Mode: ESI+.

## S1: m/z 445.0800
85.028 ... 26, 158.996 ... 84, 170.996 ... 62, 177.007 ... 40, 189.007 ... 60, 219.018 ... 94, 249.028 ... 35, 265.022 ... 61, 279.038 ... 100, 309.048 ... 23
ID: Fragments with one fitting formula: 85.028 C4H5O2+. Candidate ion formulas, none certain: C19H17N4O7S+ (score 0.10, explains 100%). Elutes at 15 s.

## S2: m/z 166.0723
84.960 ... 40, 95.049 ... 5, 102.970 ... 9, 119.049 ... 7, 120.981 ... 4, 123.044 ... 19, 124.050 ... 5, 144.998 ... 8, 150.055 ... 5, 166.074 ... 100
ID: Unknown. Elutes at 20 s.

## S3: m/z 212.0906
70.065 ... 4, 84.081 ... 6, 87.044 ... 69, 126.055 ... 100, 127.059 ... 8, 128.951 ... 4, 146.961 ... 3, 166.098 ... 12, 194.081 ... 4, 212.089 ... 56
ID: Candidate ion formulas, none certain: C10H14NO4+ (score 0.87, explains 72%). Top candidate: [M+H]+ of C10H13NO4. Assuming C10H14NO4+: assigned ions: 126.055 C6H8NO2+, 87.044 C4H7O2+, 84.081 C5H10N+. Elutes at 22 s.

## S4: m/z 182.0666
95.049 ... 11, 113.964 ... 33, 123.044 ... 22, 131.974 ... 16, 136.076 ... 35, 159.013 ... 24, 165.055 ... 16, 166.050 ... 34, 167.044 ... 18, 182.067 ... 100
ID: Tentative composition C6H8N5O2+. This scan alone may not settle the call. Elutes at 23 s.

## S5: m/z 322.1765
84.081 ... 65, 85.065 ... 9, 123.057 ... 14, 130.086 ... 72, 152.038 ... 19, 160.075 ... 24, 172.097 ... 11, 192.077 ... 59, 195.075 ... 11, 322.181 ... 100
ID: Fragments with one fitting formula: 84.081 C5H10N+. Often a marker: 84.081 (lysine or pipecolate immonium); isomers are possible. Candidate ion formulas, none certain: C16H24N3O4+ (score 0.21, explains 92%). Elutes at 24 s.

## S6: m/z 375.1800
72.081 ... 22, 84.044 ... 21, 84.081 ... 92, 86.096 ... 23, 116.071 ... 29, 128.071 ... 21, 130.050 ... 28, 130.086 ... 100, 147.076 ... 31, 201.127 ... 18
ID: Fragments with one fitting formula: 130.050 C5H8NO3+, 116.071 C5H10NO2+, 86.096 C5H12N+, 84.081 C5H10N+, 84.044 C4H6NO+, 72.081 C4H10N+. Often a marker: 86.096 (leucine or isoleucine immonium), 84.081 (lysine or pipecolate immonium), 84.044 (glutamate or glutamine fragment); isomers are possible. Elutes at 25 s.

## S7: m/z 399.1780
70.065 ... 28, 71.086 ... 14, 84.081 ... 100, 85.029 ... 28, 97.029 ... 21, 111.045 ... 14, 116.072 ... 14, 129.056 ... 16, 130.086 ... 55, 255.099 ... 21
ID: Fragments with one fitting formula: 116.072 C5H10NO2+, 111.045 C6H7O2+, 97.029 C5H5O2+, 85.029 C4H5O2+, 84.081 C5H10N+, 71.086 C5H11+, 70.065 C4H8N+. Often a marker: 84.081 (lysine or pipecolate immonium), 70.065 (proline immonium); isomers are possible. Elutes at 25 s.

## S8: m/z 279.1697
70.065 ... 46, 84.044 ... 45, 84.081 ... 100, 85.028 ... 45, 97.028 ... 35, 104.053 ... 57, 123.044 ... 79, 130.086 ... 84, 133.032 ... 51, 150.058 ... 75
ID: Fragments with one fitting formula: 85.028 C4H5O2+, 84.081 C5H10N+, 84.044 C4H6NO+, 70.065 C4H8N+. Often a marker: 84.081 (lysine or pipecolate immonium), 84.044 (glutamate or glutamine fragment), 70.065 (proline immonium); isomers are possible. Candidate ion formulas, none certain: C15H23N2O3+ (score 0.14, explains 82%). Elutes at 26 s.

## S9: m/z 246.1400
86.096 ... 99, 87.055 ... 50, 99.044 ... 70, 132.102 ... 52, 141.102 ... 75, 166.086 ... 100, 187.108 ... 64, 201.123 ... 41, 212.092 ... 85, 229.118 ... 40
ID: Fragments with one fitting formula: 87.055 C3H7N2O+. Elutes at 29 s.

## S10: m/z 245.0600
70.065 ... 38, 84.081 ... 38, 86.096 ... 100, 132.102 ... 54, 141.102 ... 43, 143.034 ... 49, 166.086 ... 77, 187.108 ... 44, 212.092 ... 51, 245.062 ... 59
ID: Fragments with one fitting formula: 86.096 C5H12N+, 84.081 C5H10N+, 70.065 C4H8N+. Often a marker: 86.096 (leucine or isoleucine immonium), 84.081 (lysine or pipecolate immonium), 70.065 (proline immonium); isomers are possible. Elutes at 31 s.

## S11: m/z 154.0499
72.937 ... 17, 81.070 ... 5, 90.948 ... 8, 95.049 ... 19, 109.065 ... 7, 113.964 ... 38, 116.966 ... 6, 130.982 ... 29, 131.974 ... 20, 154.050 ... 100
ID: Unassigned. Elutes at 31 s.

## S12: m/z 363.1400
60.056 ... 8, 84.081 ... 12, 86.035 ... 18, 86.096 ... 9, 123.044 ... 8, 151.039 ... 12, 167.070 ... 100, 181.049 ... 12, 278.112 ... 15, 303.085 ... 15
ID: Fragments with one fitting formula: 86.096 C5H12N+, 84.081 C5H10N+. Elutes at 31 s.

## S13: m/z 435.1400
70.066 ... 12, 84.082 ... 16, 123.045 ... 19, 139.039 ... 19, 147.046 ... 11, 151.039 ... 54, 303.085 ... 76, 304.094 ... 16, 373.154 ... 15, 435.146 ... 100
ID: Fragments with one fitting formula: 84.082 C5H10N+, 70.066 C4H8N+. Often a marker: 84.082 (lysine or pipecolate immonium), 70.066 (proline immonium); isomers are possible. Candidate ion formulas, none certain: C20H23N2O9+ (score 0.20, explains 95%). Elutes at 32 s.

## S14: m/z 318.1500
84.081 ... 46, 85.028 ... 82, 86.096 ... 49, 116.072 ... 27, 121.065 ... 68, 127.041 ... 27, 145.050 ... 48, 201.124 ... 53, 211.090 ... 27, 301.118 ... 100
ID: Fragments with one fitting formula: 116.072 C5H10NO2+, 86.096 C5H12N+, 85.028 C4H5O2+, 84.081 C5H10N+. Often a marker: 86.096 (leucine or isoleucine immonium), 84.081 (lysine or pipecolate immonium); isomers are possible. Elutes at 33 s.

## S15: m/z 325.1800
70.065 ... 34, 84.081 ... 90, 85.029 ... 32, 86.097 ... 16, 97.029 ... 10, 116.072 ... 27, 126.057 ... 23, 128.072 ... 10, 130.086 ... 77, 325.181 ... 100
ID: Fragments with one fitting formula: 128.072 C6H10NO2+, 116.072 C5H10NO2+, 86.097 C5H12N+, 85.029 C4H5O2+, 84.081 C5H10N+, 70.065 C4H8N+. Often a marker: 86.097 (leucine or isoleucine immonium), 84.081 (lysine or pipecolate immonium), 70.065 (proline immonium); isomers are possible. Elutes at 36 s.

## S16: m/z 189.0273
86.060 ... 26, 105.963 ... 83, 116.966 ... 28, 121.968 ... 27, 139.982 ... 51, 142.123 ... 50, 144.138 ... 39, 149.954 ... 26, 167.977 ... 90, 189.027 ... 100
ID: Composition C7H6N2NaO3+; not identified further. Another ion of the same compound would help confirm this. Some main peaks are unassigned, so the spectrum may be mixed. Elutes at 36 s.

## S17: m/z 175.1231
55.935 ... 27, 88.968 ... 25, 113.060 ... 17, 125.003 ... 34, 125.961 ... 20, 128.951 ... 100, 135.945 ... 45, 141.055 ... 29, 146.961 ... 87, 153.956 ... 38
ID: Tentative composition C11H15N2+. This spectrum alone may not be enough to confirm it. Some main peaks are unassigned, so the spectrum may be mixed. Elutes at 37 s.

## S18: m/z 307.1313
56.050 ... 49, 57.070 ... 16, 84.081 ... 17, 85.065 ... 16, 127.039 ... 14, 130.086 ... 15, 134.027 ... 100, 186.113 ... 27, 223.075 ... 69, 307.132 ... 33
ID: [M+H]+ of C12H22N2O5S; probably CCCCC(=O)NC(CCSCC(N)C(=O)O)C(=O)O or a near isomer. Confidence 0.83. Elutes at 37 s.
Fragment ions: 56.050 C3H6N+; 57.070 C4H9+; 84.081 C5H10N+; 85.065 C5H9O+; 127.039 C6H7O3+; 130.086 C6H12NO2+; 134.027 C4H8NO2S+; 186.113 C9H16NO3+; 223.075 C7H15N2O4S+ (C5H8O lost); 307.132 C12H23N2O5S+ precursor
Structure candidates for C12H22N2O5S [M+H]+, most likely first: 0.29 CCCCC(=O)NC(CCSCC(N)C(=O)O)C(=O)O; 0.71 other

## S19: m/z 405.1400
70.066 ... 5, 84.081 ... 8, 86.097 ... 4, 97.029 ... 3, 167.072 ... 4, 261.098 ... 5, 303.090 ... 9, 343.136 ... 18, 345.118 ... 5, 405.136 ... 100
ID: Neutral losses: C2H4O2 to 345.118. Fragments with one fitting formula: 86.097 C5H12N+, 84.081 C5H10N+, 70.066 C4H8N+. Often a marker: 86.097 (leucine or isoleucine immonium), 84.081 (lysine or pipecolate immonium), 70.066 (proline immonium); isomers are possible. Candidate ion formulas, none certain: C18H21N4O7+ (score 0.17, explains 85%). Elutes at 38 s.

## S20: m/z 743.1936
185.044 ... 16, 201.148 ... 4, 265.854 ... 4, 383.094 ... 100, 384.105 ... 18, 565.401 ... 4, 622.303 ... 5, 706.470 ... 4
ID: Tentative composition C30H40NaO20+. Confidence 0.90. Elutes at 43 s.
Fragment ions: 185.044 C8H9O5+

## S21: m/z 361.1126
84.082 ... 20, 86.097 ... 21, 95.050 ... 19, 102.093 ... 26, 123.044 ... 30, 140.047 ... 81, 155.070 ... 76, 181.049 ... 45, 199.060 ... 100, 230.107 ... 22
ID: Neutral losses: C6H10O5 to 199.060, C6H12O6 to 181.049. Fragments with one fitting formula: 102.093 C5H12NO+, 95.050 C6H7O+, 86.097 C5H12N+, 84.082 C5H10N+. Often a marker: 86.097 (leucine or isoleucine immonium), 84.082 (lysine or pipecolate immonium); isomers are possible. Elutes at 44 s.

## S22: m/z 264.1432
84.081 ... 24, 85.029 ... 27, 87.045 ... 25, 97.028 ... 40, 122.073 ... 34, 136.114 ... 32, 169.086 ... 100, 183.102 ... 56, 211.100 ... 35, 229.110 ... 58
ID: Composition C11H22NO6+; not identified further. This scan alone may not settle the call. Confidence 0.96. Elutes at 44 s.
Fragment ions: 85.029 C4H5O2+; 87.045 C4H7O2+; 97.028 C5H5O2+; 169.086 C9H13O3+ (C2H9NO3 lost); 183.102 C10H15O3+ (CH7NO3 lost)

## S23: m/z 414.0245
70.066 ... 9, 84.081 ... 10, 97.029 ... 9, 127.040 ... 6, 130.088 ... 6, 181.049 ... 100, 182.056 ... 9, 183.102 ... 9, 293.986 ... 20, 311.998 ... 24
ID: Fragments with one fitting formula: 130.088 C6H12NO2+, 84.081 C5H10N+, 70.066 C4H8N+. Candidate ion formulas, none certain: C16H15BrF2N3O3+ (score 0.30, explains 85%). Elutes at 45 s.

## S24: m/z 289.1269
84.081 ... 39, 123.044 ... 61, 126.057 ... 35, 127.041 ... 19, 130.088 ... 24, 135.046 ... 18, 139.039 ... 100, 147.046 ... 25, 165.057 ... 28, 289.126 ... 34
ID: Fragments with one fitting formula: 84.081 C5H10N+. Often a marker: 84.081 (lysine or pipecolate immonium); isomers are possible. Elutes at 47 s.

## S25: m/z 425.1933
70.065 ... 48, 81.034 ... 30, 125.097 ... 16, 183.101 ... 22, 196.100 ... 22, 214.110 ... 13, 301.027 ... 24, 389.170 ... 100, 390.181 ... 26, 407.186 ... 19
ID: Neutral losses: H2O to 407.186, 2 H2O to 389.170. Fragments with one fitting formula: 70.065 C4H8N+. Often a marker: 70.065 (proline immonium); isomers are possible. Candidate ion formulas, none certain: C20H29N2O8+ (score 0.14, explains 82%). Elutes at 50 s.

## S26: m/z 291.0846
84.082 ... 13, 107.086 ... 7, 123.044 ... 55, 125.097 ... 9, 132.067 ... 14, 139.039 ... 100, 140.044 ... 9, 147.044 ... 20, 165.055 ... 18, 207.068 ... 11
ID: Fragments with one fitting formula: 107.086 C8H11+, 84.082 C5H10N+. Elutes at 51 s.

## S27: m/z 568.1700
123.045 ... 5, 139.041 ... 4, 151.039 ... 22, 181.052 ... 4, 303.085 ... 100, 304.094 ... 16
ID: Tentative composition C25H30NO14+. This scan alone may not settle the call. Confidence 0.64. Elutes at 54 s.
Fragment ions: 123.045 C7H7O2+; 151.039 C8H7O3+; 303.085 C16H15O6+

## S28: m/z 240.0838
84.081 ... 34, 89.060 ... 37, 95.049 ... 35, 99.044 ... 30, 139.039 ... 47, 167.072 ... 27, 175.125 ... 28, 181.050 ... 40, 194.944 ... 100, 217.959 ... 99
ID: Fragments with one fitting formula: 89.060 C4H9O2+, 84.081 C5H10N+. Often a marker: 89.060 (polyethylene glycol unit), 84.081 (lysine or pipecolate immonium); isomers are possible. Elutes at 55 s.

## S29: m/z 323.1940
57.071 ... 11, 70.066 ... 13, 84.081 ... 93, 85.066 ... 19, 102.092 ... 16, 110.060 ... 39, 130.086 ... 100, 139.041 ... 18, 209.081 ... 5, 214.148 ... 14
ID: Fragments with one fitting formula: 102.092 C5H12NO+, 85.066 C5H9O+, 84.081 C5H10N+, 70.066 C4H8N+, 57.071 C4H9+. Often a marker: 84.081 (lysine or pipecolate immonium); isomers are possible. Candidate ion formulas, none certain: C17H27N2O4+ (score 0.11, explains 89%). Elutes at 56 s.

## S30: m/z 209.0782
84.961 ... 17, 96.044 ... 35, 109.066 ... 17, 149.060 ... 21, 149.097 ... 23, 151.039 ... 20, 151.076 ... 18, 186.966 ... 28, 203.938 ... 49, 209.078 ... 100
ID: Fragments with one fitting formula: 109.066 C7H9O+. Elutes at 59 s.

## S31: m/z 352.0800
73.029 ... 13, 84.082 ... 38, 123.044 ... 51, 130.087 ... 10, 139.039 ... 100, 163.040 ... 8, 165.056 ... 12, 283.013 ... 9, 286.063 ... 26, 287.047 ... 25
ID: Fragments with one fitting formula: 130.087 C6H12NO2+, 84.082 C5H10N+, 73.029 C3H5O2+. Often a marker: 84.082 (lysine or pipecolate immonium); isomers are possible. Candidate ion formulas, none certain: C11H18N3O8S+ (score 0.10, explains 80%). Elutes at 62 s.

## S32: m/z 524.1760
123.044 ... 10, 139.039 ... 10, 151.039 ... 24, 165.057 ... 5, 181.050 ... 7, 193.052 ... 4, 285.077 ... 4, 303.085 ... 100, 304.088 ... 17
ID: Ion C24H30NO12+, likely [M+NH4]+ of C24H26O12; structure open. Confidence 0.90. Elutes at 64 s.
Fragment ions: 123.044 C7H7O2+; 139.039 C7H7O3+; 151.039 C8H7O3+; 181.050 C9H9O4+; 303.085 C16H15O6+

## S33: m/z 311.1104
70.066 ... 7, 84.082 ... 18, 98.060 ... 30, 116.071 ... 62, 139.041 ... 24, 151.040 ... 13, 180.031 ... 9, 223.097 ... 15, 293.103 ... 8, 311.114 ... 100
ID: Fragments with one fitting formula: 116.071 C5H10NO2+, 84.082 C5H10N+, 70.066 C4H8N+. Often a marker: 84.082 (lysine or pipecolate immonium); isomers are possible. Candidate ion formulas, none certain: C9H20N4O6P+ (score 0.13, explains 90%). Elutes at 66 s.

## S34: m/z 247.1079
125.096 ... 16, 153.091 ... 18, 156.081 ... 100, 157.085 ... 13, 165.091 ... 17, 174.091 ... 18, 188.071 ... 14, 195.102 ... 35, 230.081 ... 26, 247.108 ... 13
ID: [M+H]+ of C13H14N2O3; best candidate, uncertain: O=C(O)C1Cc2c([nH]c3ccccc23)C(CO)N1. Confidence 0.65. Elutes at 69 s.
Fragment ions: 153.091 C9H13O2+ (C4H2N2O lost); 156.081 C11H10N+ (C2H5NO3 lost); 165.091 C10H13O2+ (C3H2N2O lost); 174.091 C11H12NO+ (C2H3NO2 lost); 188.071 C11H10NO2+ (C2H5NO lost); 230.081 C13H12NO3+ (NH3 lost); 247.108 C13H15N2O3+ precursor
Structure candidates for C13H14N2O3 [M+H]+, most likely first: 0.65 O=C(O)C1Cc2c([nH]c3ccccc23)C(CO)N1; 0.05 3-amino-5-(hydroxymethyl)-4-(1H-indol-3-yl)oxolan-2-one, NC1C(=O)OC(CO)C1c1c[nH]c2ccccc12; 0.04 N-Acetyltryptophan, CC(=O)NC(Cc1c[nH]c2ccccc12)C(=O)O; 0.26 other

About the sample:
Sample origin: Homo sapiens
Acquired on: Q Exactive
Preparation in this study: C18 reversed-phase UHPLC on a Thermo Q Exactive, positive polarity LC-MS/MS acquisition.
Method: C18 RP-UHPLC, positive mode, Q Exactive
Material: feces
Dataset: ONR HumanStudy
MassIVE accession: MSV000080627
